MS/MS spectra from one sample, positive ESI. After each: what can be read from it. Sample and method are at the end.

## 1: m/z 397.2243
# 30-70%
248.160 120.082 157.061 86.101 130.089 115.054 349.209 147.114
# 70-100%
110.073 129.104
Not annotated. tR 194 s.

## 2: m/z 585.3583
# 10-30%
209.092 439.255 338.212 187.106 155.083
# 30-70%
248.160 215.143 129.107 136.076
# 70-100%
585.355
Unassigned. tR 196 s.

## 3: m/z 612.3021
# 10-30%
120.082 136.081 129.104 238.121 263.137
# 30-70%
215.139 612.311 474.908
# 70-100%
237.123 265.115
Low-mass fragments fit 129.104 C6H13N2O+. tR 217 s.

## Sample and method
Source: Homo sapiens
Instrument: maXis
Run details: material: sputum; clinical group: cystic fibrosis; extract: ethyl acetate and methanol; method: Bruker maXis Impact II, C18 reversed-phase LC-MS/MS
Title: Longitudinal CF Sputum Samples
